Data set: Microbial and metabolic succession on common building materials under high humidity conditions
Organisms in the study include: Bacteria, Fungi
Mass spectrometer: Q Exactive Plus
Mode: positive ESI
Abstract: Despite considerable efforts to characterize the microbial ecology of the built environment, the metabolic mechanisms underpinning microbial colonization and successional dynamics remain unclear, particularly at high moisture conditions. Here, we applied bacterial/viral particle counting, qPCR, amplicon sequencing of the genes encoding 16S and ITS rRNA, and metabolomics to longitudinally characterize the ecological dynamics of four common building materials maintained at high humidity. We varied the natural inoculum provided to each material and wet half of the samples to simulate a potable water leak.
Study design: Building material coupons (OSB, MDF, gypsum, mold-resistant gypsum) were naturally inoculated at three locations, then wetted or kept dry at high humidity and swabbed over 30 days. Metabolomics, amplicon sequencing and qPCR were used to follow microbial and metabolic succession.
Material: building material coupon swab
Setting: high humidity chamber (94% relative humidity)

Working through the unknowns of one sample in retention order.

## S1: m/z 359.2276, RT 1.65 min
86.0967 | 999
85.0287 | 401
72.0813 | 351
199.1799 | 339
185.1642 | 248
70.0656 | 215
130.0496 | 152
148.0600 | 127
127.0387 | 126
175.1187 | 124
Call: C16H31N4O5+; most likely C16H30N4O5 as [M+H]+. No structure assigned. Estimated probability 0.79.
Peak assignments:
- 70.0656 C4H8N+
- 72.0813 C4H10N+
- 85.0287 C4H5O2+
- 86.0967 C5H12N+
- 127.0387 C6H7O3+
- 130.0496 C5H8NO3+
- 148.0600 C5H10NO4+
- 175.1187 C6H15N4O2+
- 185.1642 C10H21N2O+
- 199.1799 C11H23N2O+
Possible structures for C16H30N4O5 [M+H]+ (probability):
- Leu-Val-Gln, CC(C)CC(N)C(=O)NC(C(=O)NC(CCC(N)=O)C(=O)O)C(C)C, p=0.09
- Val-Leu-Gln, CC(C)CC(NC(=O)C(N)C(C)C)C(=O)NC(CCC(N)=O)C(=O)O, p=0.07
- Val-Ile-Gln, CCC(C)C(NC(=O)C(N)C(C)C)C(=O)NC(CCC(N)=O)C(=O)O, p=0.06
- Ile-Val-Gln, CCC(C)C(N)C(=O)NC(C(=O)NC(CCC(N)=O)C(=O)O)C(C)C, p=0.05
- not listed, p=0.73

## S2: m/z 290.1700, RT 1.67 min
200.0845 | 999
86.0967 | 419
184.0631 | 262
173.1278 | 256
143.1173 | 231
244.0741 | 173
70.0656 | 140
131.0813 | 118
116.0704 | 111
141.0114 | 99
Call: C12H24N3O5+; most likely C12H23N3O5 as [M+H]+. No structure assigned. Some main peaks are unassigned, so the spectrum may be mixed.

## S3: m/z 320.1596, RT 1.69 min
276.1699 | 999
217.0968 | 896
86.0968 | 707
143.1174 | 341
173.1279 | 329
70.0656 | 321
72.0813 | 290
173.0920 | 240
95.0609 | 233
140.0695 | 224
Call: Mass differences fit CO2 to 276.1699. Formula candidates: C16H22N3O4+ 0.54. If right, neutral C16H21N3O4, [M+H]+. Under C16H22N3O4+: assigned ions: 276.1699 C15H22N3O2+, 217.0968 C12H13N2O2+, 173.1279 C8H17N2O2+, 173.0920 C7H13N2O3+, 143.1174 C7H15N2O+, 140.0695 C7H10NO2+, 95.0609 C5H7N2+, 86.0968 C5H12N+, 72.0813 C4H10N+, 70.0656 C4H8N+.

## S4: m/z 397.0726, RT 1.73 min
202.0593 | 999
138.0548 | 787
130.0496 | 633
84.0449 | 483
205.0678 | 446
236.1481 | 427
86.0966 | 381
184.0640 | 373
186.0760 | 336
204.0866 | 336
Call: Low-mass fragments fit 138.0548 C7H8NO2+, 130.0496 C5H8NO3+, 86.0966 C5H12N+, 84.0449 C4H6NO+. Commonly read as 86.0966 (leucine or isoleucine immonium), 84.0449 (glutamate or glutamine fragment), though other structures fit.

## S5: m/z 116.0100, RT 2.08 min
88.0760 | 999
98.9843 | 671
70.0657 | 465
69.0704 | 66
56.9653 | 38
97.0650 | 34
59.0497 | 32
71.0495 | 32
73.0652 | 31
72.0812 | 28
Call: Mass differences fit NH3 to 98.9843.

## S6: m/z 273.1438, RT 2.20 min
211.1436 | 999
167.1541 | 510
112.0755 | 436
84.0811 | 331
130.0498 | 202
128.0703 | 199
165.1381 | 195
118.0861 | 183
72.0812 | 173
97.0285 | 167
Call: C12H21N2O5+; most likely C12H20N2O5 as [M+H]+. No structure assigned. Estimated probability 0.86.
Peak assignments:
- 72.0812 C4H10N+
- 84.0811 C5H10N+
- 97.0285 C5H5O2+
- 112.0755 C6H10NO+
- 118.0861 C5H12NO2+
- 128.0703 C6H10NO2+
- 130.0498 C5H8NO3+
- 165.1381 C10H17N2+
- 167.1541 C10H19N2+
- 211.1436 C11H19N2O2+

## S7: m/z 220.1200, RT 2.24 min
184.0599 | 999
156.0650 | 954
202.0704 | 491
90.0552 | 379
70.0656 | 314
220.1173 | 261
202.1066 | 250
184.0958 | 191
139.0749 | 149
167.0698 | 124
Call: Low-mass fragments fit 90.0552 C3H8NO2+, 70.0656 C4H8N+. Commonly read as 70.0656 (proline immonium), though other structures fit.

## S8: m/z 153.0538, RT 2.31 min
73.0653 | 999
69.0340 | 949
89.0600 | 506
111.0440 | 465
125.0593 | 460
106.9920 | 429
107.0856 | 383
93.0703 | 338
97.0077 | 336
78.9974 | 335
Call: C8H9O3+; most likely C8H8O3 as [M+H]+. No structure assigned.

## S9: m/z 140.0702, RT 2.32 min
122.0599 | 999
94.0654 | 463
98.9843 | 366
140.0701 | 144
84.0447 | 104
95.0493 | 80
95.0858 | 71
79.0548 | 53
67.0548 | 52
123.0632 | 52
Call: C7H10NO2+; most likely C7H9NO2 as [M+H]+. No structure assigned. Estimated probability 0.86.
Peak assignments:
- 67.0548 C5H7+
- 79.0548 C6H7+
- 84.0447 C4H6NO+
- 94.0654 C6H8N+
- 95.0493 C6H7O+
- 122.0599 C7H8NO+
- 140.0701 C7H10NO2+ precursor

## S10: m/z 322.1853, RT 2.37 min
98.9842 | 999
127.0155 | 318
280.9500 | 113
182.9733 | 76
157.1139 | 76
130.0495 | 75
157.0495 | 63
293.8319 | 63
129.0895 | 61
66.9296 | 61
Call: Low-mass fragments fit 130.0495 C5H8NO3+.

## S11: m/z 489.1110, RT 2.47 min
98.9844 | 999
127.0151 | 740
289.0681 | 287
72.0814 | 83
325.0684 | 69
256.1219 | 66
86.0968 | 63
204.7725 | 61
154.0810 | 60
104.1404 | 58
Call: Low-mass fragments fit 86.0968 C5H12N+, 72.0814 C4H10N+.

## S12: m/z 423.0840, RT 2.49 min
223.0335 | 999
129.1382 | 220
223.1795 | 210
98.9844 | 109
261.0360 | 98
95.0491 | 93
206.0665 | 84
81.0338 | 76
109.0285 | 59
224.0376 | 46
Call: Low-mass fragments fit 129.1382 C7H17N2+, 109.0285 C6H5O2+, 95.0491 C6H7O+, 81.0338 C5H5O+.

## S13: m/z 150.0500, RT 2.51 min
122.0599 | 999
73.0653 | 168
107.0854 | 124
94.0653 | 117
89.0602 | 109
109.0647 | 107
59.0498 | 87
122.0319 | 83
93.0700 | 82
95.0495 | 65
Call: Unknown.

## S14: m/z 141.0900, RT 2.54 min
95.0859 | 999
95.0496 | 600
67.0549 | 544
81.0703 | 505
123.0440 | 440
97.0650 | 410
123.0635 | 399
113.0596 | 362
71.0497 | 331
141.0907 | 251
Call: C8H13O2+; most likely C8H12O2 as [M+H]+. No structure assigned. Estimated probability 0.78.
Peak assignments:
- 67.0549 C5H7+
- 71.0497 C4H7O+
- 81.0703 C6H9+
- 95.0496 C6H7O+
- 95.0859 C7H11+
- 97.0650 C6H9O+
- 113.0596 C6H9O2+
- 141.0907 C8H13O2+ precursor

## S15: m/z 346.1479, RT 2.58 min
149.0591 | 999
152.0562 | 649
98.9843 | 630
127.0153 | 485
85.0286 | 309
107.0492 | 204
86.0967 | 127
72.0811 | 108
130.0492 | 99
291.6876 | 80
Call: Tentatively Dihydromelilotoside, O=C(O)CCc1ccccc1OC1OC(CO)C(O)C(O)C1O or a related isomer (C15H20O8, [M+NH4]+).

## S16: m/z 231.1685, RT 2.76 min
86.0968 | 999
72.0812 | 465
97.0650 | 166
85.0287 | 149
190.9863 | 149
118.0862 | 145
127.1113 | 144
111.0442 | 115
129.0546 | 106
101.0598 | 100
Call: Ion formula probably C11H23N2O3+. This scan alone may not settle the call. Estimated probability 0.71.
Peak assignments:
- 72.0812 C4H10N+
- 85.0287 C4H5O2+
- 86.0968 C5H12N+
- 97.0650 C6H9O+
- 101.0598 C5H9O2+
- 111.0442 C6H7O2+
- 118.0862 C5H12NO2+
- 127.1113 C8H15O+
- 129.0546 C6H9O3+
Possible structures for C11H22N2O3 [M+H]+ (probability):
- H-Ile-Val-OH, CCC(C)C(N)C(=O)NC(C(=O)O)C(C)C, p=0.33
- Leucylvaline, CC(C)CC(N)C(=O)NC(C(=O)O)C(C)C, p=0.04
- not listed, p=0.63

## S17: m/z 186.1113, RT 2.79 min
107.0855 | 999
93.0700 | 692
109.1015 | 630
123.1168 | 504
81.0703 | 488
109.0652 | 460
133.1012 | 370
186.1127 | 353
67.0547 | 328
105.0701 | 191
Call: Ion formula probably C9H16NO3+. Estimated probability 0.81.
Peak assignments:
- 67.0547 C5H7+
- 81.0703 C6H9+
- 93.0700 C7H9+
- 105.0701 C8H9+
- 107.0855 C8H11+
- 109.0652 C7H9O+
- 109.1015 C8H13+
- 186.1127 C9H16NO3+ precursor

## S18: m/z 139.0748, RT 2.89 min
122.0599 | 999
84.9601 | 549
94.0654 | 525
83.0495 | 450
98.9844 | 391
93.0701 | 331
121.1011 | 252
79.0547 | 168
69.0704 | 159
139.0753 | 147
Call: Composition C8H11O2+; not identified further. Some main peaks are unassigned, so the spectrum may be mixed.

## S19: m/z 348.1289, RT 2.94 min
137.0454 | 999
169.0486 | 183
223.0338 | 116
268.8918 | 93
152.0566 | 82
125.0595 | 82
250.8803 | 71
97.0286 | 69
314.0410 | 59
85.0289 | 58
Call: Low-mass fragments fit 125.0595 C7H9O2+, 97.0286 C5H5O2+, 85.0289 C4H5O2+. Formula candidates: C15H26NO4S2+ 0.15.

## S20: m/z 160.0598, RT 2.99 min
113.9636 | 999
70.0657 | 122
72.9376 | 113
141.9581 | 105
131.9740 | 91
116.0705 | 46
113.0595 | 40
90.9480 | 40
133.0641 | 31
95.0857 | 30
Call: Ion formula probably C6H10NO4+. This spectrum alone may not be enough to confirm it. Some main peaks are unassigned, so the spectrum may be mixed.

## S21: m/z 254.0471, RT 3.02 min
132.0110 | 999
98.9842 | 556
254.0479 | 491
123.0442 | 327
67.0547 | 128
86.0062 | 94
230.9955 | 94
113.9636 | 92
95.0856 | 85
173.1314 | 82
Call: Low-mass fragments fit 123.0442 C7H7O2+, 95.0856 C7H11+, 67.0547 C5H7+.

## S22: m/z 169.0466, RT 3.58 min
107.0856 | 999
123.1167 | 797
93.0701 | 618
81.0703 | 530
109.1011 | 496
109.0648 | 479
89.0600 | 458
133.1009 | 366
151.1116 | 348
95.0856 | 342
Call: Composition C6H10NaO4+; not identified further. This ion alone may not settle the call. Some main peaks are unassigned, so the spectrum may be mixed.

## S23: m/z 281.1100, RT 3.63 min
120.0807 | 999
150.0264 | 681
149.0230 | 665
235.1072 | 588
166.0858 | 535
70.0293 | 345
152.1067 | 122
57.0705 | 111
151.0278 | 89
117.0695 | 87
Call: Low-mass fragments fit 152.1067 C9H14NO+, 120.0807 C8H10N+, 117.0695 C9H9+, 70.0293 C3H4NO+, 57.0705 C4H9+. Commonly read as 120.0807 (phenylalanine immonium), though other structures fit.

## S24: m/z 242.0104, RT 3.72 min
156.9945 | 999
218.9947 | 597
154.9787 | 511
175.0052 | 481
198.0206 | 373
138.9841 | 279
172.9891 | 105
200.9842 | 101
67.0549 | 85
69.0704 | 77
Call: Likely iron adduct ion: FeC8H12NO4+. Estimated probability 0.91.

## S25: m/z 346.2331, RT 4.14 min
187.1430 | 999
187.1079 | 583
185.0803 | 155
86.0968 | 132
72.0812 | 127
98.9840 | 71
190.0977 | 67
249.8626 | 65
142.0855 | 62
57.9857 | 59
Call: Ion formula probably C16H32N3O5+. Estimated probability 0.68.
Peak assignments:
- 72.0812 C4H10N+
- 86.0968 C5H12N+
- 142.0855 C7H12NO2+
- 185.0803 C9H13O4+
- 187.1079 C8H15N2O3+
- 187.1430 C9H19N2O2+
- 190.0977 C10H12N3O+
Possible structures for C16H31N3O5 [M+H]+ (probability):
- Thr-Ile-Ile, CCC(C)C(NC(=O)C(NC(=O)C(N)C(C)O)C(C)CC)C(=O)O, p=0.30
- Thr-Leu-Ile, CCC(C)C(NC(=O)C(CC(C)C)NC(=O)C(N)C(C)O)C(=O)O, p=0.08
- Thr-Leu-Leu, CC(C)CC(NC(=O)C(CC(C)C)NC(=O)C(N)C(C)O)C(=O)O, p=0.03
- not listed, p=0.59

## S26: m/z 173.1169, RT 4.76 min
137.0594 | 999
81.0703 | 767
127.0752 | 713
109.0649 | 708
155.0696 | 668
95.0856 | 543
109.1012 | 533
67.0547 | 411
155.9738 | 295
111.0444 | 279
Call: C9H17O3+; most likely C9H16O3 as [M+H]+. No structure assigned. Estimated probability 0.94.
Peak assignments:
- 67.0547 C5H7+
- 81.0703 C6H9+
- 95.0856 C7H11+
- 109.0649 C7H9O+
- 109.1012 C8H13+
- 111.0444 C6H7O2+
- 127.0752 C7H11O2+

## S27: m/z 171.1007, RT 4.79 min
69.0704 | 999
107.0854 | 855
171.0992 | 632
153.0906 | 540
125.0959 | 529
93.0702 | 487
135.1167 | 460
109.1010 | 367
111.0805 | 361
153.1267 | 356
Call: Mass differences fit H2O to 153.0906, CH2O2 to 125.0959, C2H4O2 to 111.0805, CH2O2 + H2O to 107.0854. Low-mass fragments fit 125.0959 C8H13O+, 111.0805 C7H11O+, 109.1010 C8H13+, 107.0854 C8H11+, 93.0702 C7H9+, 69.0704 C5H9+.

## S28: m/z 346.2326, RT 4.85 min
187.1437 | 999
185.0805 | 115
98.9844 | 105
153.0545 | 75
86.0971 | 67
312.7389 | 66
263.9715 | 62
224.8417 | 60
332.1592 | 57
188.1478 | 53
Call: Ion formula probably C16H32N3O5+. Estimated probability 0.70.
Peak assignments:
- 86.0971 C5H12N+
- 153.0545 C8H9O3+
- 185.0805 C9H13O4+
- 187.1437 C9H19N2O2+
Possible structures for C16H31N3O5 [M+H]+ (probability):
- Thr-Ile-Ile, CCC(C)C(NC(=O)C(NC(=O)C(N)C(C)O)C(C)CC)C(=O)O, p=0.16
- Thr-Ile-Leu, CCC(C)C(NC(=O)C(N)C(C)O)C(=O)NC(CC(C)C)C(=O)O, p=0.13
- Thr-Leu-Ile, CCC(C)C(NC(=O)C(CC(C)C)NC(=O)C(N)C(C)O)C(=O)O, p=0.10
- Thr-Leu-Leu, CC(C)CC(NC(=O)C(CC(C)C)NC(=O)C(N)C(C)O)C(=O)O, p=0.05
- not listed, p=0.56

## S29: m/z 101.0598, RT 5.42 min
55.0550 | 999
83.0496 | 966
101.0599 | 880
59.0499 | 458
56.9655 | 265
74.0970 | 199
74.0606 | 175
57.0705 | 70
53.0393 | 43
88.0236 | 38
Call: C5H9O2+; most likely C5H8O2 as [M+H]+. No structure assigned. This scan alone may not settle the call. Estimated probability 0.75.
Peak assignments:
- 53.0393 C4H5+
- 55.0550 C4H7+
- 57.0705 C4H9+
- 59.0499 C3H7O+
- 83.0496 C5H7O+
- 101.0599 C5H9O2+ precursor
Possible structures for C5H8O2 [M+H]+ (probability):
- 5-valerolactone, O=C1CCCCO1, p=0.18
- 2(3H)-Furanone, dihydro-3-methyl-, (R)-, CC1CCOC1=O, p=0.07
- CC1COC(=O)C1, p=0.04
- Gamma-Valerolactone, CC1CCC(=O)O1, p=0.03
- Tiglic acid, CC=C(C)C(=O)O, p=0.03
- not listed, p=0.65

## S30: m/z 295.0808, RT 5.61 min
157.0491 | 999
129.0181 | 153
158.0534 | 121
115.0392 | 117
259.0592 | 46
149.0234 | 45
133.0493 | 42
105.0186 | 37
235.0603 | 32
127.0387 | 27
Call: Ion formula probably C14H15O7+. Estimated probability 0.89.
Peak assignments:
- 115.0392 C5H7O3+
- 129.0181 C5H5O4+
- 133.0493 C5H9O4+
- 149.0234 C8H5O3+
- 157.0491 C7H9O4+
- 259.0592 C14H11O5+

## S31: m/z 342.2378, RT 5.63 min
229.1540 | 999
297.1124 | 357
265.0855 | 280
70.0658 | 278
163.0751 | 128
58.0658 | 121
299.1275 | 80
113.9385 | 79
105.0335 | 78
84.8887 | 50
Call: C17H32N3O4+; most likely C17H31N3O4 as [M+H]+. No structure assigned. Estimated probability 0.95.
Peak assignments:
- 58.0658 C3H8N+
- 70.0658 C4H8N+
- 105.0335 C7H5O+
- 163.0751 C10H11O2+
- 229.1540 C11H21N2O3+
Possible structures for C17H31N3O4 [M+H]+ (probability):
- diprotin A, CCC(C)C(N)C(=O)N1CCCC1C(=O)NC(C(=O)O)C(C)CC, p=0.13
- Ile-Pro-Leu, CCC(C)C(N)C(=O)N1CCCC1C(=O)NC(CC(C)C)C(=O)O, p=0.05
- not listed, p=0.82

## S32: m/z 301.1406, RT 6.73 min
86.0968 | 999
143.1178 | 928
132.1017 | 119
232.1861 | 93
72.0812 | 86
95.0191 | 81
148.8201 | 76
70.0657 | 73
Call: Low-mass fragments fit 143.1178 C7H15N2O+, 132.1017 C6H14NO2+, 86.0968 C5H12N+, 72.0812 C4H10N+, 70.0657 C4H8N+. Commonly read as 86.0968 (leucine or isoleucine immonium), though other structures fit.

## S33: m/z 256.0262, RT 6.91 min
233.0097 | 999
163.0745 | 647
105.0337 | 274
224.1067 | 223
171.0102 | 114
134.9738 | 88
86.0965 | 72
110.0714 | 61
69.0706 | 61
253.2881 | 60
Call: No annotation.

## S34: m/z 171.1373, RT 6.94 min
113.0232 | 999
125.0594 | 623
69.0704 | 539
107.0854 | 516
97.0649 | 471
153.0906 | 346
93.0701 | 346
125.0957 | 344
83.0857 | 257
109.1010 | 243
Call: C10H19O2+; most likely C10H18O2 as [M+H]+. No structure assigned. Estimated probability 0.94.
Peak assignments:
- 69.0704 C5H9+
- 83.0857 C6H11+
- 93.0701 C7H9+
- 97.0649 C6H9O+
- 107.0854 C8H11+
- 109.1010 C8H13+
- 125.0957 C8H13O+
